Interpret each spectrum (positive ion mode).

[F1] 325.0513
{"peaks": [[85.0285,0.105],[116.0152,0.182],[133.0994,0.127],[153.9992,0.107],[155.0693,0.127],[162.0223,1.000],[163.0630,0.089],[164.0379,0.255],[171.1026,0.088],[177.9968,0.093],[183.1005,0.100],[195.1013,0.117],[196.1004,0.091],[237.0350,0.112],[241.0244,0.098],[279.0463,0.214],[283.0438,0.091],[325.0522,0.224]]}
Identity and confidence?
[M+H]+ of C10H16N2O6S2, probably N,N'-Diacetyl-L-cystine, CC(=O)NC(CSSCC(NC(C)=O)C(=O)O)C(=O)O. Likely class: Carboxylic acids and derivatives. Estimated probability 0.84. RT = 1.3 min.
Peaks: m/z 85.0285 C4H5O2+ | m/z 153.9992 C3H8NO2S2+ | m/z 155.0693 C8H11O3+ | m/z 162.0223 C5H8NO3S+ (*SCC(NC(C)=O)C(=O)O) | m/z 164.0379 C5H10NO3S+ (*SCC(NC(C)=O)C(=O)O) | m/z 171.1026 C9H15O3+ | m/z 237.0350 C7H13N2O3S2+ (loss of C3H4O3) | m/z 279.0463 C9H15N2O4S2+ (loss of CH2O2) | m/z 325.0522 C10H17N2O6S2+ (precursor)
Chance of each structure for C10H16N2O6S2 [M+H]+: N,N'-Diacetyl-L-cystine, CC(=O)NC(CSSCC(NC(C)=O)C(=O)O)C(=O)O: 0.84 | not listed: 0.16

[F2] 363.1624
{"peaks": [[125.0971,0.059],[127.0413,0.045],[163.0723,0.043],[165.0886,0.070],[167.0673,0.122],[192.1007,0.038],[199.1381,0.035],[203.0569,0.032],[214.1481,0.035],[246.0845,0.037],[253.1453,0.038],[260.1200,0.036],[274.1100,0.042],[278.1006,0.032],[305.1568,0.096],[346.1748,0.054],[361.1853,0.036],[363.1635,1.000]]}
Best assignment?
Low-mass fragments fit 125.0971 C8H13O+. RT = 3.0 min

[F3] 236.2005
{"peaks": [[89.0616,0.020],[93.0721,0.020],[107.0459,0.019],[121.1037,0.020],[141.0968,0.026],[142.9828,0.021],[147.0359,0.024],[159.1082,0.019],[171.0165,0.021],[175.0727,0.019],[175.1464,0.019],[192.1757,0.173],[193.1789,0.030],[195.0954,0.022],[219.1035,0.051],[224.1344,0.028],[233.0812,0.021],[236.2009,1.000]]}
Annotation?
Best ion formula, uncertain: C15H26NO+. RT = 3.9 min

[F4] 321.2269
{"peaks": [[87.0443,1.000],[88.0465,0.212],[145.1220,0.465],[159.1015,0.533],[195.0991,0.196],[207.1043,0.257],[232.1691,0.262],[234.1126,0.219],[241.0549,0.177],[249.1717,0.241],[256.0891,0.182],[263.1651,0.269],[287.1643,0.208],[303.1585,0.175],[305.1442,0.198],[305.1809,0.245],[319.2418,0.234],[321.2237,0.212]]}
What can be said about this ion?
Best ion formula, uncertain: C16H33O6+. Much of the strong signal is not assigned to this ion. RT = 4.0 min

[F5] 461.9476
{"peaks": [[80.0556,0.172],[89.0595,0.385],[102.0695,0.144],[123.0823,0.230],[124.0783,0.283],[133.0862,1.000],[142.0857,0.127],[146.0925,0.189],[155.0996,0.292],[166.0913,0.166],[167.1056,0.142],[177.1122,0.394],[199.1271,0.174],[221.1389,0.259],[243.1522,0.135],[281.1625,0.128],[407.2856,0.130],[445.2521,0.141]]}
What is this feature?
Low-mass fragments fit 133.0862 C6H13O3+, 89.0595 C4H9O2+. RT = 4.1 min

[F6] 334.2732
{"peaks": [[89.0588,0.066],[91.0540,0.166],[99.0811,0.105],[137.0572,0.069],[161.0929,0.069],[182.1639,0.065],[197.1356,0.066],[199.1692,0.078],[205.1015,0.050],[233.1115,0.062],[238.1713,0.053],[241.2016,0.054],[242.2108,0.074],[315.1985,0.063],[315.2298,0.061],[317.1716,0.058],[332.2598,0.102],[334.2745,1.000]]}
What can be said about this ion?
Best ion formula, uncertain: C21H36NO2+. RT = 4.3 min

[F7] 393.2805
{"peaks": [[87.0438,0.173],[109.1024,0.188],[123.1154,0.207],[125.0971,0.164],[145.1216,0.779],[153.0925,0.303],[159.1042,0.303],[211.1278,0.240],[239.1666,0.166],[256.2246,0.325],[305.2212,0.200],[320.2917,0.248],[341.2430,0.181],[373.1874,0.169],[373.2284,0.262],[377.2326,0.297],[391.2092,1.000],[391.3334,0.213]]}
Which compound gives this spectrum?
Low-mass fragments fit 125.0971 C8H13O+, 87.0438 C4H7O2+. RT = 4.4 min

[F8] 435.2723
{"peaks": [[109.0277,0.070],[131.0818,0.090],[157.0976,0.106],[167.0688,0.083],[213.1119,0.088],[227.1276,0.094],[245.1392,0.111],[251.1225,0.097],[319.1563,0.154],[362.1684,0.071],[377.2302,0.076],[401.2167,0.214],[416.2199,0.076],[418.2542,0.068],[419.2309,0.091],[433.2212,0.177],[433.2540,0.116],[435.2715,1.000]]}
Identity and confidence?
Unknown. RT = 4.5 min

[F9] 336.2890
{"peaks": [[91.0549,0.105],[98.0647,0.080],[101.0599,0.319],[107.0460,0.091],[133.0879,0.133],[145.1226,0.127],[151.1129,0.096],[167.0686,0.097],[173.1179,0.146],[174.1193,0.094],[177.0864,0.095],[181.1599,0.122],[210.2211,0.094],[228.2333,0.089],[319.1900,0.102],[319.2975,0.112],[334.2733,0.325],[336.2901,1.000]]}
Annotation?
Low-mass fragments fit 91.0549 C7H7+. RT = 4.5 min

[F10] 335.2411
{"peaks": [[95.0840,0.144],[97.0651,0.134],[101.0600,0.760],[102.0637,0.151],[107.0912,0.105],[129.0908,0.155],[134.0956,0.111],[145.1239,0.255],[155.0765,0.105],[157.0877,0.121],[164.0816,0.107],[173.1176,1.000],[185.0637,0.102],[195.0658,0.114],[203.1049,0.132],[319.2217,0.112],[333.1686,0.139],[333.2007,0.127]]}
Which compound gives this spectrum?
Low-mass fragments fit 101.0600 C5H9O2+. Formula candidates: C17H35O6+ 0.09. RT = 4.6 min

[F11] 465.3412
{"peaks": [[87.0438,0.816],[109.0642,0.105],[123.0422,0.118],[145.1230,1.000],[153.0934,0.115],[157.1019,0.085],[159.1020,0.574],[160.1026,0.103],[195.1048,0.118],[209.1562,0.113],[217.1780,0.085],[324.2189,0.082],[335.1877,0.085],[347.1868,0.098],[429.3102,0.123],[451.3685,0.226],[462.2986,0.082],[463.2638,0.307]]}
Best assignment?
Low-mass fragments fit 159.1020 C8H15O3+, 157.1019 C12H13+, 145.1230 C8H17O2+, 87.0438 C4H7O2+. RT = 4.9 min

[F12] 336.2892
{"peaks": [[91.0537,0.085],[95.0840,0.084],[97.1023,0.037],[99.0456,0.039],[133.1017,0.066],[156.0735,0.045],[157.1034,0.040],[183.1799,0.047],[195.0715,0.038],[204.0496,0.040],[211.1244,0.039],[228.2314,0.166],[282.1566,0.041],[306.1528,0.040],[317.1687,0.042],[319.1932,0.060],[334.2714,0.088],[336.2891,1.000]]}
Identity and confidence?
Best ion formula, uncertain: C21H38NO2+. RT = 5.0 min

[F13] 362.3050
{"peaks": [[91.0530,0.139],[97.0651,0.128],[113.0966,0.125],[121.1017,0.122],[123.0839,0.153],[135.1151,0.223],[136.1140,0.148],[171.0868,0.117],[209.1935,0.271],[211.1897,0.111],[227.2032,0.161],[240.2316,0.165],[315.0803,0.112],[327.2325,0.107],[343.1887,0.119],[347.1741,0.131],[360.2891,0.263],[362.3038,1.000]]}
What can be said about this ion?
Best ion formula, uncertain: C23H40NO2+. RT = 5.0 min

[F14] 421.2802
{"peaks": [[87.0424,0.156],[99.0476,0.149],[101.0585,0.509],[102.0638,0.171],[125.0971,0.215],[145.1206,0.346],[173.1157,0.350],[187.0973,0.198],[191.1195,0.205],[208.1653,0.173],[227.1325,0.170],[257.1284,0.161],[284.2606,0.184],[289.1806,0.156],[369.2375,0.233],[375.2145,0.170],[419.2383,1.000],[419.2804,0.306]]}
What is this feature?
Low-mass fragments fit 125.0971 C8H13O+. RT = 5.0 min

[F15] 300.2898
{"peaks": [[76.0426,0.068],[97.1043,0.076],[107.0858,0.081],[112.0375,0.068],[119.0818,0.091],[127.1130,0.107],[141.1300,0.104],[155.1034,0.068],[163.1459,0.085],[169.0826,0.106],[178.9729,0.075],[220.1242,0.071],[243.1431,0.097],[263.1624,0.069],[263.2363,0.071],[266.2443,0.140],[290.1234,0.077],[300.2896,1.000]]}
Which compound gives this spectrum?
Best ion formula, uncertain: C18H38NO2+. RT = 5.2 min

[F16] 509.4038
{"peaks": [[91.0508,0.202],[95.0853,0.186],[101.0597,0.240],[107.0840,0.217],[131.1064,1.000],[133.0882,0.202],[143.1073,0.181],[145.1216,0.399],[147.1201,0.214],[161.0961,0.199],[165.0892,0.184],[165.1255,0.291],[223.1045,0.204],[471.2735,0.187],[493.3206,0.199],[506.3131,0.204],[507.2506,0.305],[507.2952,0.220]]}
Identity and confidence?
Low-mass fragments fit 143.1073 C8H15O2+, 95.0853 C7H11+. RT = 5.2 min

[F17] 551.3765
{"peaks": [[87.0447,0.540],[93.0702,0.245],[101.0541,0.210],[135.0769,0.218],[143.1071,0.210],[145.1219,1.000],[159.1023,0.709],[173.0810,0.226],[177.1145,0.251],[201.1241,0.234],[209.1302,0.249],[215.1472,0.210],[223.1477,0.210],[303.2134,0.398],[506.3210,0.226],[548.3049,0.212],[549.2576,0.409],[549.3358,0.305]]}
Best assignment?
Low-mass fragments fit 159.1023 C8H15O3+, 143.1071 C8H15O2+, 93.0702 C7H9+, 87.0447 C4H7O2+. RT = 5.2 min

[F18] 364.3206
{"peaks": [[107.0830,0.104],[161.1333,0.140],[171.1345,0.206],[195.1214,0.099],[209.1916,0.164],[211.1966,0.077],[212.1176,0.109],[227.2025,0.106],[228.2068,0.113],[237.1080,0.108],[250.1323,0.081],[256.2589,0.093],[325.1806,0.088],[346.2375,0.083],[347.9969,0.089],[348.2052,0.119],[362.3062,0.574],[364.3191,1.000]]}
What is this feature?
Best ion formula, uncertain: C23H42NO2+. RT = 5.2 min

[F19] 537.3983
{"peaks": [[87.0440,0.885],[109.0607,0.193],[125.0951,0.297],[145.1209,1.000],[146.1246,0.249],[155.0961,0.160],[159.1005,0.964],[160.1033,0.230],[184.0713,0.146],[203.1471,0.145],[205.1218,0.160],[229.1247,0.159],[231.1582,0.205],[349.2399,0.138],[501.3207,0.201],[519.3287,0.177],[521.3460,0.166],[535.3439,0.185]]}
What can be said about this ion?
Low-mass fragments fit 87.0440 C4H7O2+. RT = 5.3 min

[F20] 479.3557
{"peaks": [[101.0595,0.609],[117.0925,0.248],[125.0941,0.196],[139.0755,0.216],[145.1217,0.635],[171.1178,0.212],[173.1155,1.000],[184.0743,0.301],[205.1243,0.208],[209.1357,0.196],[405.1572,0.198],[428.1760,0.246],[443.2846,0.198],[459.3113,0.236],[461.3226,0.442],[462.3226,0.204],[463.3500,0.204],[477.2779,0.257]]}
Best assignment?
Low-mass fragments fit 171.1178 C13H15+. RT = 5.7 min

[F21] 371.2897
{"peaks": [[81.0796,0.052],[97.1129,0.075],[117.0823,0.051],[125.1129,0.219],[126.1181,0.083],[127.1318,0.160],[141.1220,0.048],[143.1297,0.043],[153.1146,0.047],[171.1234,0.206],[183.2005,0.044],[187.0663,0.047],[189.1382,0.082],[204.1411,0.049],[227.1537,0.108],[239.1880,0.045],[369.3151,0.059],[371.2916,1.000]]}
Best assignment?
Low-mass fragments fit 171.1234 C7H15N4O+. RT = 5.8 min

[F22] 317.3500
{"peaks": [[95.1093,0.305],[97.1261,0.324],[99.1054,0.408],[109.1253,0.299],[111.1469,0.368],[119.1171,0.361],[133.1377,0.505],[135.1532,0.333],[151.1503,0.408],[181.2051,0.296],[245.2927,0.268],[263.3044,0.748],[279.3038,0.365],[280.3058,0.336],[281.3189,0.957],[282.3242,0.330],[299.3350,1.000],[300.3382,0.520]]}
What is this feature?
Low-mass fragments fit 119.1171 C5H15N2O+. RT = 5.9 min

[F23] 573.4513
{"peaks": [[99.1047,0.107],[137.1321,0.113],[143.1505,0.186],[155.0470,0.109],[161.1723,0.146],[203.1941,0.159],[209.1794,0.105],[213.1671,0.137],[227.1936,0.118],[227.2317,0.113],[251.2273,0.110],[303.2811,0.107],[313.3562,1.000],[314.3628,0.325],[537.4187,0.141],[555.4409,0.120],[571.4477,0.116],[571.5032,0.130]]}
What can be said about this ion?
Precursor loses H2O to 555.4409. Low-mass fragments fit 137.1321 C10H17+. RT = 6.0 min

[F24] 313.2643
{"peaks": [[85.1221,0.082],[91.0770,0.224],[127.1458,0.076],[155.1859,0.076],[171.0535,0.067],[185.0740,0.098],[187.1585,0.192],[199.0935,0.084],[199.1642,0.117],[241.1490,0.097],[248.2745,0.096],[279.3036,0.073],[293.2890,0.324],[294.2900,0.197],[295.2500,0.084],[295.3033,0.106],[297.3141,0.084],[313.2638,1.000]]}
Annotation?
Unassigned. RT = 6.0 min

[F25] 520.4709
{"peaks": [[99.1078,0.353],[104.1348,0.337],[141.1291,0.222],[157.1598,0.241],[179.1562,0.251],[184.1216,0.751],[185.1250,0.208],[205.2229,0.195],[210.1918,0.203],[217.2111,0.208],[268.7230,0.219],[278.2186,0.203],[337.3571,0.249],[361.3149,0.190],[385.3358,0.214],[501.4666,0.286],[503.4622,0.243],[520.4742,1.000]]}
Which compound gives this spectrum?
Low-mass fragments fit 157.1598 C10H21O+. RT = 6.0 min

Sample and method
Listed for the study as a whole: Homo sapiens, environmental samples
Mass spectrometer: maXis
Preparation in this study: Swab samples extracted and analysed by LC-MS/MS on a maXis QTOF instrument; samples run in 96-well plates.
Sample: material: house floor surface
Title: Amazon skin and environmental samples
